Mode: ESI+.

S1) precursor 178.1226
intense (above 33% of base peak): 178.1227 [C11H16NO+ (precursor)]	119.0492 [C8H7O+ (C3H9N lost)]
moderate (8-33%): 58.0656 [C3H8N+ (C8H8O lost)]	91.0543 [C7H7+ (C4H9NO lost)]
faint (below 8%): 128.9508	105.0336 [C7H5O+ (C4H11N lost)]	73.0287	146.9614	120.0526	135.9456	153.9559	55.9350	147.0441	155.9746
Result: C11H16NO+; most likely C11H16NO as [M]+. No structure assigned. RT 1.6 min.
Chance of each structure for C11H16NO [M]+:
  trimethyl(phenacyl)azanium, C[N+](C)(C)CC(=O)c1ccccc1: 53%
  none of these: 47%

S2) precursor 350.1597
intense (above 33% of base peak): 350.1598 [C18H24NO6+ (precursor)]	272.0919 [C15H14NO4+ (C3H10O2 lost)]	90.9767
moderate (8-33%): 304.1168 [C16H18NO5+ (C2H6O lost)]	163.0992	244.0962 [C14H14NO3+ (C4H10O3 lost)]	318.1312 [C17H20NO5+ (CH4O lost)]	204.0652 [C11H10NO3+ (C7H14O3 lost)]	282.9058	304.1524 [C17H22NO4+ (CH2O2 lost)]
faint (below 8%): 273.0959	149.0599 [C9H9O2+]	228.1022 [C14H14NO2+ (C4H10O4 lost)]	258.1123 [C15H16NO3+ (C3H8O3 lost)]
Result: C18H24NO6+; most likely C18H23NO6 as [M+H]+. No structure assigned. RT 1.6 min.
Chance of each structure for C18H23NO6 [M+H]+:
  CCOC(=O)C1(C#N)C(c2ccccc2)C(OC)(OC)C1(OC)OC: 29%
  none of these: 71%

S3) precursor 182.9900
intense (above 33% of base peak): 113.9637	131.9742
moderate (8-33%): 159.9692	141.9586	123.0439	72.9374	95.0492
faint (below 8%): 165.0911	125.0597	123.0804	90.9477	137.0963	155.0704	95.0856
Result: Reads as inorganic or metal-containing ion. A better scan would help confirm this. RT 1.7 min.

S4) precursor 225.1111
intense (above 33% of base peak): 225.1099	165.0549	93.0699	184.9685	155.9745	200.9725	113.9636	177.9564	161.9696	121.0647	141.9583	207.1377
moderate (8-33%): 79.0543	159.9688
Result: Ion formula probably C10H18NaO4+. A better scan would help confirm this. Much of the strong signal is not assigned to this ion. RT 1.5 min.

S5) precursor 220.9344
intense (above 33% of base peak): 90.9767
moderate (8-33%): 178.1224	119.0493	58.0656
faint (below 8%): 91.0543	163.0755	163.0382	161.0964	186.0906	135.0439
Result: Not annotated. RT 1.6 min.

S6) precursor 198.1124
intense (above 33% of base peak): 180.1019 [C10H14NO2+ (H2O lost)]	198.1122 [C10H16NO3+ (precursor)]	152.1070 [C9H14NO+ (CH2O2 lost)]	74.0967 [C4H12N+ (C6H4O3 lost)]	125.0026
moderate (8-33%): 158.0029	140.0468	174.9849	106.9920	176.0132	95.0490 [C6H7O+ (C4H9NO2 lost)]	100.0757 [C5H10NO+ (C5H6O2 lost)]	181.0873 [C10H13O3+ (NH3 lost)]	181.1051
Result: C10H16NO3+; most likely C10H15NO3 as [M+H]+. No structure assigned. RT 1.7 min.

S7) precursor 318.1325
intense (above 33% of base peak): 318.1324 [C17H20NO5+ (precursor)]	290.1017 [C15H16NO5+ (C2H4 lost)]	272.0916 [C15H14NO4+ (C2H6O lost)]
moderate (8-33%): 163.0992	149.0599 [C9H9O2+ (C8H11NO3 lost)]	150.0637	291.1056	273.0957
faint (below 8%): 151.0658	252.8945	73.0613	316.3950	187.0043	102.0748
Result: C17H20NO5+; most likely C17H19NO5 as [M+H]+. No structure assigned. A better scan would help confirm this. RT 1.5 min.

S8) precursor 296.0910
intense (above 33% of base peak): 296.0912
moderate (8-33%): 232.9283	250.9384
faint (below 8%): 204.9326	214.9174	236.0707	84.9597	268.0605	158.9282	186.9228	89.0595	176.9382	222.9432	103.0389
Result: Reads as inorganic or metal-containing ion. RT 1.6 min.

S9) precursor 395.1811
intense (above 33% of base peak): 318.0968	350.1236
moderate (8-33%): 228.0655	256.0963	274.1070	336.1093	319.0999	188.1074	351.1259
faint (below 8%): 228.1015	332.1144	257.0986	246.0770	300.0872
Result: Mass differences fit C2H7N to 350.1236, C3H9N to 336.1093. RT 1.6 min.

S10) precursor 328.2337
intense (above 33% of base peak): 89.0598 [C4H9O2+]	283.1742 [C12H27O7+ (C2H7N lost)]	133.0859 [C6H13O3+ (C8H21NO4 lost)]
moderate (8-33%): 98.9841	177.1125 [C8H17O4+ (C6H17NO3 lost)]	284.1767
faint (below 8%): 178.1150	95.0853 [C7H11+]	179.1471	75.9726	80.1068	62.8987
Result: [M+NH4]+ of C14H30O7; best candidate, uncertain: CCOCCOCCOCCOCCOCCOCCO. Class: Organooxygen compounds. RT 1.6 min.
Chance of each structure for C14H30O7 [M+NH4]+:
  CCOCCOCCOCCOCCOCCOCCO: 61%
  none of these: 39%

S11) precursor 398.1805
intense (above 33% of base peak): 192.1018 [C11H14NO2+]	262.1436 [C15H20NO3+ (C4H8O5 lost)]	224.1277 [C12H18NO3+ (C7H10O5 lost)]	244.0955	131.0705 [C6H11O3+]
moderate (8-33%): 398.1813 [C19H28NO8+ (precursor)]	223.1200	206.1175 [C12H16NO2+ (C7H12O6 lost)]	164.1073 [C10H14NO+]	191.0941	85.0285 [C4H5O2+]	322.1638 [C17H24NO5+ (C2H4O3 lost)]	193.1050	103.0388 [C4H7O3+]
Result: Ion formula probably C19H28NO8+. A better scan would help confirm this. RT 1.6 min.

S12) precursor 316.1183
intense (above 33% of base peak): 149.0598 [C9H9O2+ (C8H9NO3 lost)]	240.1018 [C15H14NO2+ (C2H4O3 lost)]
moderate (8-33%): 272.1278 [C16H18NO3+ (CO2 lost)]	105.0335 [C7H5O+]	150.0631
faint (below 8%): 241.1050	316.1178 [C17H18NO5+ (precursor)]	273.1310
Result: C17H18NO5+; most likely C17H17NO5 as [M+H]+. No structure assigned. RT 1.7 min.

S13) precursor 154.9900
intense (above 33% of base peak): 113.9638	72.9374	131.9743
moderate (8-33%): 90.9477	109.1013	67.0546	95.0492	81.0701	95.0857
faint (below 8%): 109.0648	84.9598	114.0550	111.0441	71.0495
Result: Reads as iron adduct ion (FeC4H7N2O+). RT 1.5 min.

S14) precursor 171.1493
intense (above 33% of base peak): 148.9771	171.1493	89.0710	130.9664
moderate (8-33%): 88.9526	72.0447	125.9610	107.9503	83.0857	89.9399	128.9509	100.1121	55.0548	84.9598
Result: Ion formula probably C9H19N2O+. Much of the strong signal is not assigned to this ion. RT 1.6 min.

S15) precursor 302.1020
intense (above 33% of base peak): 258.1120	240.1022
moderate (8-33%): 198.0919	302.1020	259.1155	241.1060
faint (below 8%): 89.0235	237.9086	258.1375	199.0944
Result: Mass differences fit CO2 to 258.1120. Small ions: 89.0235 C3H5O3+. RT 1.5 min.

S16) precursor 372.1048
intense (above 33% of base peak): 210.0890 [C12H13NNaO+ (C5H6O6 lost)]	228.0990 [C12H15NNaO2+ (C5H4O5 lost)]	91.0575
moderate (8-33%): 247.1194	90.9768	73.0470	89.0597 [C4H9O2+]	372.1059 [C17H19NNaO7+ (precursor)]	193.0109 [C7H6NaO5+ (C10H13NO2 lost)]	260.0668
faint (below 8%): 310.1050 [C16H17NNaO4+ (CH2O3 lost)]	133.0863 [C6H13O3+]	303.1302	153.2004
Result: C17H19NNaO7+; most likely C17H19NO7 as [M+Na]+. No structure assigned. This ion alone may not settle the call. RT 1.6 min.

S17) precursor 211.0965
intense (above 33% of base peak): 149.0598 [C9H9O2+ (C2H6O2 lost)]	105.0335 [C7H5O+ (C4H10O3 lost)]
moderate (8-33%): 150.0632
faint (below 8%): 168.0768	106.0369
Result: [M+H]+ of C11H14O4; a weak lead is 2-(2-Hydroxyethoxy)ethyl benzoate, O=C(OCCOCCO)c1ccccc1 or something close to it. Class: Benzene and substituted derivatives. RT 1.6 min.
Chance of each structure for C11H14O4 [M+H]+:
  2-(2-Hydroxyethoxy)ethyl benzoate, O=C(OCCOCCO)c1ccccc1: 44%
  none of these: 56%

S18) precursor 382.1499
intense (above 33% of base peak): 382.1499 [C18H24NO8+ (precursor)]	336.1076 [C16H18NO7+ (C2H6O lost)]	364.1392 [C18H22NO7+ (H2O lost)]
moderate (8-33%): 292.1176 [C15H18NO5+ (C3H6O3 lost)]	138.0550 [C7H8NO2+]	337.1101	365.1418	151.0992	274.1069 [C15H16NO4+ (C3H8O4 lost)]	300.0855 [C16H14NO5+ (C2H10O3 lost)]	121.0650 [C8H9O+]
faint (below 8%): 293.1185	318.0972 [C16H16NO6+ (C2H8O2 lost)]	230.1177 [C14H16NO2+ (C4H8O6 lost)]
Result: C18H24NO8+; most likely C18H23NO8 as [M+H]+. No structure assigned. RT 1.5 min.

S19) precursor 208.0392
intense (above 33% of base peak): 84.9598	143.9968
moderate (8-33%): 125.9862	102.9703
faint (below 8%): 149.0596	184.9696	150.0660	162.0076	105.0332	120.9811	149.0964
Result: Reads as calcium adduct ion (CaC7H10N3O2+). RT 1.6 min.

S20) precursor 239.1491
intense (above 33% of base peak): 105.0335 [C7H5O+ (C3H18O5 lost)]	163.0754	89.0598 [C4H9O2+ (C6H14O4 lost)]	59.0496 [C3H7O+ (C7H16O5 lost)]	133.0859 [C6H13O3+ (C4H10O3 lost)]
moderate (8-33%): 195.1220 [C8H19O5+ (C2H4O lost)]	164.0786	149.0594
faint (below 8%): 106.0368	222.1125	73.0288 [C3H5O2+ (C7H18O4 lost)]	90.9766	239.1468 [C10H23O6+ (precursor)]	216.9498
Result: [M+H]+ of C10H22O6; a weak lead is pentaethylene glycol, OCCOCCOCCOCCOCCO or something close to it. Class: Organooxygen compounds. RT 1.6 min.
Chance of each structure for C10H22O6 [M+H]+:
  pentaethylene glycol, OCCOCCOCCOCCOCCO: 27%
  none of these: 73%

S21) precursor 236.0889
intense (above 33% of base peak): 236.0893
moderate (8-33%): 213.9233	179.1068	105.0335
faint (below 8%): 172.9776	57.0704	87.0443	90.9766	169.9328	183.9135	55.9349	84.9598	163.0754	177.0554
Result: The ion is C10H15NNaO4+. This ion alone may not settle the call. RT 1.6 min.

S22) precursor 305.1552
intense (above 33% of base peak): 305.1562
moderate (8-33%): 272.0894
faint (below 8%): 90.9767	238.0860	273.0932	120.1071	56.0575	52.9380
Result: Ion formula probably C12H26NaO7+. This ion alone may not settle the call. RT 1.6 min.

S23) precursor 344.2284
intense (above 33% of base peak): 163.0754 [C10H11O2+ (C4H23NO6 lost)]	105.0336 [C7H5O+]	89.0598 [C4H9O2+ (*CCOCCO)]
moderate (8-33%): 133.0860 [C6H13O3+ (*CCOCCOCCO)]	164.0784	327.2004 [C14H31O8+ (NH3 lost)]
faint (below 8%): 106.0371	177.1119	134.0893
Result: [M+NH4]+ of C14H30O8, probably heptaethylene glycol, OCCOCCOCCOCCOCCOCCOCCO. Class: Organooxygen compounds. RT 1.7 min.
Chance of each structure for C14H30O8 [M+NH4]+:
  heptaethylene glycol, OCCOCCOCCOCCOCCOCCOCCO: 89%
  none of these: 11%

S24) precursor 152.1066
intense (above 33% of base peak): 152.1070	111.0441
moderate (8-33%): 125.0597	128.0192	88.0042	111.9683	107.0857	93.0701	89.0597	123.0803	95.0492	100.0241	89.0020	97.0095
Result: Ion formula probably C9H14NO+. RT 1.7 min.

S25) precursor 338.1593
intense (above 33% of base peak): 262.1435 [C15H20NO3+ (C2H4O3 lost)]
moderate (8-33%): 216.1020 [C13H14NO2+ (C4H10O4 lost)]	338.1599 [C17H24NO6+ (precursor)]	294.1693 [C16H24NO4+ (CO2 lost)]	263.1468	234.1122 [C13H16NO3+ (C4H8O3 lost)]	248.1278 [C14H18NO3+ (C3H6O3 lost)]
faint (below 8%): 188.1071 [C12H14NO+ (C5H10O5 lost)]	189.1142	295.1716	190.1229	233.1041	101.0598	217.1051
Result: Ion formula probably C17H24NO6+. RT 1.6 min.

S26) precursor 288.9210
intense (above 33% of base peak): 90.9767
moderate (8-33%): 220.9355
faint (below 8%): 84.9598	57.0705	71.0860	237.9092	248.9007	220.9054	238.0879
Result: Reads as inorganic or metal-containing ion. RT 1.7 min.

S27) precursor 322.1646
intense (above 33% of base peak): 322.1640 [C17H24NO5+ (precursor)]	192.1017 [C11H14NO2+ (C6H10O3 lost)]	290.1387 [C16H20NO4+ (CH4O lost)]
moderate (8-33%): 244.0967 [C14H14NO3+ (C3H10O2 lost)]	217.1102	218.1173 [C13H16NO2+ (C4H8O3 lost)]	216.1025 [C13H14NO2+ (C4H10O3 lost)]	291.1406
faint (below 8%): 173.1204	272.1269 [C16H18NO3+ (CH6O2 lost)]	319.1689	108.0777	262.1088 [C14H16NO4+ (C3H8O lost)]	126.8804
Result: Ion formula probably C17H24NO5+. RT 1.7 min.

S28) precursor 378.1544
intense (above 33% of base peak): 228.1021 [C14H14NO2+ (C5H10O5 lost)]
moderate (8-33%): 188.1072 [C12H14NO+ (C7H10O6 lost)]	288.1219 [C16H18NO4+ (C3H6O3 lost)]	378.1550 [C19H24NO7+ (precursor)]	229.1057	302.1377 [C17H20NO4+ (C2H4O3 lost)]
Result: Ion formula probably C19H24NO7+. This ion alone may not settle the call. RT 1.7 min.

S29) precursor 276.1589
intense (above 33% of base peak): 276.1589 [C16H22NO3+ (precursor)]
moderate (8-33%): 248.1281 [C14H18NO3+ (C2H4 lost)]
faint (below 8%): 235.1688	249.1306	203.1297	230.9563	210.9505	77.9889
Result: Ion formula probably C16H22NO3+. RT 1.7 min.

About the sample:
Organism or sample type: Homo sapiens
Instrument: Q Exactive
Study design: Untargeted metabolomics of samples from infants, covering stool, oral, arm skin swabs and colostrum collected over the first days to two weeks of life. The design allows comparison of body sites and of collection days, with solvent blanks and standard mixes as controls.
Sample: extract: ethanol-water (9:1); run type: standard; method: C18 reverse phase, positive ESI, Q Exactive
Keywords: SEED, untargeted metabolomics, fecal
Repository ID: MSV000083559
